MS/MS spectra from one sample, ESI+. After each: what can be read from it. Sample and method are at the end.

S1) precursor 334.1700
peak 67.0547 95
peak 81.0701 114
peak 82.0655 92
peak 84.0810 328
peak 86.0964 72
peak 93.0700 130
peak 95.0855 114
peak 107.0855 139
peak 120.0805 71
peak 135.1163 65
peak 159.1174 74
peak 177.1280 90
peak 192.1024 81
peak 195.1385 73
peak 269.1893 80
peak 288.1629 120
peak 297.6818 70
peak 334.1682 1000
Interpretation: Small ions: 120.0805 C8H10N+, 107.0855 C8H11+, 95.0855 C7H11+, 93.0700 C7H9+, 86.0964 C5H12N+, 84.0810 C5H10N+, 82.0655 C5H8N+, 81.0701 C6H9+, 67.0547 C5H7+. Often a marker: 120.0805 (phenylalanine immonium), 86.0964 (leucine or isoleucine immonium), 84.0810 (lysine or pipecolate immonium); isomers are possible. No formula scored well. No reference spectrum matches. Retention time: 189 s.

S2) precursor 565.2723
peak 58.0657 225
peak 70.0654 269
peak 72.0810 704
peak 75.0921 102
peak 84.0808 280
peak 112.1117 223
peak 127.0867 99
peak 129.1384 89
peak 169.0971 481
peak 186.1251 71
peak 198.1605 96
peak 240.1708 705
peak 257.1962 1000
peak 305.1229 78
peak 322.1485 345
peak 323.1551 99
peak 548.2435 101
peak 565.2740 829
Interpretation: Small ions: 169.0971 C8H13N2O2+, 129.1384 C7H17N2+, 127.0867 C6H11N2O+, 112.1117 C7H14N+, 84.0808 C5H10N+, 75.0921 C3H11N2+, 72.0810 C4H10N+, 70.0654 C4H8N+, 58.0657 C3H8N+. Often a marker: 84.0808 (lysine or pipecolate immonium), 70.0654 (proline immonium); isomers are possible. Formula candidates: C23H41N4O12+ (97% of fragment height). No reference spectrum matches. Retention time: 179 s.

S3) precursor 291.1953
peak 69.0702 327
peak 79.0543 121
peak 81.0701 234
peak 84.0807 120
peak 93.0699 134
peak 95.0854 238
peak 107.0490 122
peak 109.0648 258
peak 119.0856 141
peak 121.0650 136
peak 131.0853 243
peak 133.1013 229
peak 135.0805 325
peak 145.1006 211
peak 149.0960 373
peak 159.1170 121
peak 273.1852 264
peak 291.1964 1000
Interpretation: Neutral losses: H2O to 273.1852. Small ions: 159.1170 C12H15+, 149.0960 C10H13O+, 145.1006 C11H13+, 135.0805 C9H11O+, 133.1013 C10H13+, 131.0853 C10H11+, 121.0650 C8H9O+, 119.0856 C9H11+, 109.0648 C7H9O+, 107.0490 C7H7O+, 95.0854 C7H11+, 93.0699 C7H9+, 84.0807 C5H10N+, 81.0701 C6H9+, 79.0543 C6H7+, 69.0702 C5H9+. Often a marker: 84.0807 (lysine or pipecolate immonium); isomers are possible. No formula scored well. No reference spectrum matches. Retention time: 177 s.

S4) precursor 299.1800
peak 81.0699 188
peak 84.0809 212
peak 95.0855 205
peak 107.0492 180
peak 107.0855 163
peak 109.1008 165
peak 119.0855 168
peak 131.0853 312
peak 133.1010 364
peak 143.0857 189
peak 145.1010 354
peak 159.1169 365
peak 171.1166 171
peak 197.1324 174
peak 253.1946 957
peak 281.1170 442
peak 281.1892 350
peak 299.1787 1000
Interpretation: Small ions: 143.0857 C11H11+, 133.1010 C10H13+, 119.0855 C9H11+, 109.1008 C8H13+, 107.0855 C8H11+, 107.0492 C7H7O+, 95.0855 C7H11+, 84.0809 C5H10N+, 81.0699 C6H9+. Often a marker: 84.0809 (lysine or pipecolate immonium); isomers are possible. No formula scored well. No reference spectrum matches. Retention time: 198 s.

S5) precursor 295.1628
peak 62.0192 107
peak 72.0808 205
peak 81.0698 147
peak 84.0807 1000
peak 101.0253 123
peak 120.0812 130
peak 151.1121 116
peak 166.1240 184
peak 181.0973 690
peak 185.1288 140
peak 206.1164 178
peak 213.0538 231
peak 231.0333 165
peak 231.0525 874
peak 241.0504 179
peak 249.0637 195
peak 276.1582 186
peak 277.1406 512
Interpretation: Small ions: 151.1121 C10H15O+, 84.0807 C5H10N+, 81.0698 C6H9+, 72.0808 C4H10N+. Often a marker: 84.0807 (lysine or pipecolate immonium); isomers are possible. No formula scored well. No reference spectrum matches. Retention time: 164 s.

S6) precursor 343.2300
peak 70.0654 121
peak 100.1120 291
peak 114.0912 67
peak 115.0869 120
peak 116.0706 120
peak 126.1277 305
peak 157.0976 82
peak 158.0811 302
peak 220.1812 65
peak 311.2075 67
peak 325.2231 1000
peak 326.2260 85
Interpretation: Small ions: 126.1277 C8H16N+, 116.0706 C5H10NO2+, 115.0869 C5H11N2O+, 114.0912 C6H12NO+, 100.1120 C6H14N+, 70.0654 C4H8N+. No formula scored well. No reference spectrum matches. Retention time: 185 s.

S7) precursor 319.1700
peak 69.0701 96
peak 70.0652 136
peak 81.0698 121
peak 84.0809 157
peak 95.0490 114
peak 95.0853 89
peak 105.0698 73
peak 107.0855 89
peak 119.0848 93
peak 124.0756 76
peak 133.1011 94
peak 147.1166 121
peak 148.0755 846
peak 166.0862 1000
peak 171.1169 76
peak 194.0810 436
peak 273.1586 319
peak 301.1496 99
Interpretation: Small ions: 171.1169 C13H15+, 147.1166 C11H15+, 133.1011 C10H13+, 124.0756 C7H10NO+, 107.0855 C8H11+, 105.0698 C8H9+, 95.0853 C7H11+, 95.0490 C6H7O+, 84.0809 C5H10N+, 81.0698 C6H9+, 70.0652 C4H8N+, 69.0701 C5H9+. Often a marker: 84.0809 (lysine or pipecolate immonium); isomers are possible. No formula scored well. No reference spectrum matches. Retention time: 212 s.

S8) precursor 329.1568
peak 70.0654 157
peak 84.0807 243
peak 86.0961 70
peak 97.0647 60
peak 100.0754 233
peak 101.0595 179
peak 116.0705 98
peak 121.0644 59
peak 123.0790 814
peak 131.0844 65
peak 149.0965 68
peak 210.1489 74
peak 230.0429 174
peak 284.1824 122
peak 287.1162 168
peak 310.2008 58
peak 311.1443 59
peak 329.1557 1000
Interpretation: Small ions: 149.0965 C10H13O+, 121.0644 C8H9O+, 116.0705 C5H10NO2+, 101.0595 C5H9O2+, 100.0754 C5H10NO+, 97.0647 C6H9O+, 86.0961 C5H12N+, 84.0807 C5H10N+, 70.0654 C4H8N+. Often a marker: 84.0807 (lysine or pipecolate immonium), 70.0654 (proline immonium); isomers are possible. No formula scored well. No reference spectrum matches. Retention time: 168 s.

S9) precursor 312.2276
peak 69.0701 60 (C5H9+)
peak 79.0546 74 (C6H7+)
peak 81.0699 57 (C6H9+)
peak 84.0809 199 (C5H10N+)
peak 95.0492 56 (C6H7O+)
peak 95.0851 77 (C7H11+)
peak 99.0805 51 (C6H11O+)
peak 110.0713 645 (C5H8N3+)
peak 111.0802 85 (C7H11O+)
peak 119.0858 55 (C9H11+)
peak 121.1006 52 (C9H13+)
peak 125.0958 109 (C8H13O+)
peak 131.0861 69 (C10H11+)
peak 149.0593 86 (C9H9O2+)
peak 156.0764 212 (C6H10N3O2+)
peak 266.2223 379 (C15H28N3O+)
peak 269.8777 51
peak 312.2273 1000 (C16H30N3O3+ (precursor))
Interpretation: C16H30N3O3+; most likely C16H29N3O3 as [M+H]+. No structure assigned. Retention time: 184 s.
Ranked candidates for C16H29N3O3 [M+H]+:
- 5% O=C(O)C(Cc1cnc[nH]1)NCCCCCCCCCCO (in silico)
- 4% CCCCCCCCCC(O)NC(Cc1cnc[nH]1)C(=O)O (in silico)
- 3% CC(CCCCCCCCO)NC(Cc1cnc[nH]1)C(=O)O (in silico)
- 88% other

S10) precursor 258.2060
peak 70.0655 37 (C4H8N+)
peak 81.0700 18 (C6H9+)
peak 84.0809 39 (C5H10N+)
peak 86.0963 81 (C5H12N+)
peak 87.0441 51 (C4H7O2+)
peak 95.0856 26 (C7H11+)
peak 222.1847 85 (C14H24NO+)
peak 240.1707 130
peak 240.1958 430 (C14H26NO2+)
peak 241.1990 20
peak 258.2063 1000 (C14H28NO3+ (precursor))
Interpretation: C14H28NO3+; most likely C14H27NO3 as [M+H]+. No structure assigned. Retention time: 160 s.
Ranked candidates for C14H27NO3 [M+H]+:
- 13% CC1NC(CCCCCCCC(=O)O)CCC1O
- 87% other

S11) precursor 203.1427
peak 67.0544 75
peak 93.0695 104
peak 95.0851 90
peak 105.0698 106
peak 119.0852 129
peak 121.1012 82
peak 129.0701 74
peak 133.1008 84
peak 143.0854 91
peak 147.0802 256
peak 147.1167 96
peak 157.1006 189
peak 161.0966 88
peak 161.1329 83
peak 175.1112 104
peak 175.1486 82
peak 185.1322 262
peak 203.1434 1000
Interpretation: Neutral losses: H2O to 185.1322, C2H4 to 175.1112, C2H6O to 157.1006, C4H8 to 147.0802. Small ions: 161.1329 C12H17+, 157.1006 C12H13+, 147.1167 C11H15+, 143.0854 C11H11+, 133.1008 C10H13+, 129.0701 C10H9+, 121.1012 C9H13+, 119.0852 C9H11+, 105.0698 C8H9+, 95.0851 C7H11+, 93.0695 C7H9+, 67.0544 C5H7+. No formula scored well. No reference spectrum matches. Retention time: 217 s.

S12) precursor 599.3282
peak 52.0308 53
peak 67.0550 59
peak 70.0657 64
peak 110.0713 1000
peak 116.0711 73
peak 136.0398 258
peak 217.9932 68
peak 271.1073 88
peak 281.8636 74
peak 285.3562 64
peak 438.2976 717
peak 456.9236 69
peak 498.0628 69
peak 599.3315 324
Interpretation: Small ions: 116.0711 C5H10NO2+, 110.0713 C5H8N3+, 70.0657 C4H8N+. Often a marker: 110.0713 (histidine immonium); isomers are possible. No formula scored well. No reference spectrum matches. Retention time: 207 s.

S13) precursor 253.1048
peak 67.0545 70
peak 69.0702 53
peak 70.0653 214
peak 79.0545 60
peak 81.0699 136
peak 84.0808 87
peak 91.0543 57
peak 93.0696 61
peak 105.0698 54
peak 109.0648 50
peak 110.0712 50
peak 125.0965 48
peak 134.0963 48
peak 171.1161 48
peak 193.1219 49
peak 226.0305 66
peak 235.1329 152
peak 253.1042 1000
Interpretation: Small ions: 134.0963 C9H12N+, 125.0965 C8H13O+, 110.0712 C5H8N3+, 109.0648 C7H9O+, 93.0696 C7H9+, 91.0543 C7H7+, 84.0808 C5H10N+, 81.0699 C6H9+, 79.0545 C6H7+, 70.0653 C4H8N+, 69.0702 C5H9+, 67.0545 C5H7+. Often a marker: 110.0712 (histidine immonium), 91.0543 (benzyl or tropylium), 84.0808 (lysine or pipecolate immonium); isomers are possible. No formula scored well. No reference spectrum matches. Retention time: 173 s.

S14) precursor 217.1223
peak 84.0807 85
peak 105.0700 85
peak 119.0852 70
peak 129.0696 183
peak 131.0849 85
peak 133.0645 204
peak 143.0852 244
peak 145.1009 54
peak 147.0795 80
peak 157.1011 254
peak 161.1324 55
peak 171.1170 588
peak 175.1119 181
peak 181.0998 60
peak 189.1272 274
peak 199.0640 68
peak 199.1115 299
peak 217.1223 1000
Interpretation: Neutral losses: H2O to 199.1115, CO to 189.1272, CH2O2 to 171.1170, C2H4O2 to 157.1011. Small ions: 171.1170 C13H15+, 161.1324 C12H17+, 157.1011 C12H13+, 145.1009 C11H13+, 143.0852 C11H11+, 131.0849 C10H11+, 129.0696 C10H9+, 119.0852 C9H11+, 105.0700 C8H9+, 84.0807 C5H10N+. No formula scored well. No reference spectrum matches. Retention time: 166 s.

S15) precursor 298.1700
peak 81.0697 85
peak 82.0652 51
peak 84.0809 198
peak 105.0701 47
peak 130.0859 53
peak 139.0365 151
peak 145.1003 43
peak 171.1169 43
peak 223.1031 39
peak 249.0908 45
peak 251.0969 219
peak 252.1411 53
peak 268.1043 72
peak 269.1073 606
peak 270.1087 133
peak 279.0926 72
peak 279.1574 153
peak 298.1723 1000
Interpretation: Small ions: 105.0701 C8H9+, 84.0809 C5H10N+, 82.0652 C5H8N+, 81.0697 C6H9+. Often a marker: 84.0809 (lysine or pipecolate immonium); isomers are possible. No formula scored well. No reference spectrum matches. Retention time: 205 s.

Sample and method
Organism or sample type: Mus musculus
MS platform: Q Exactive
Sleep: sleep deprivation
Strain: C57BL/6N
Extract: methanol-water (1:1)
Latitude and longitude as deposited: 42.06 N, 87.67 W
Method: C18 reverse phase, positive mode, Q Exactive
Material: stool
Time: pre sleep deprivation
Treatment: MV
Title: ONR Primary - Stool
Tags: sleep, GNPS, ONR, Stool, Metabolomics
MassIVE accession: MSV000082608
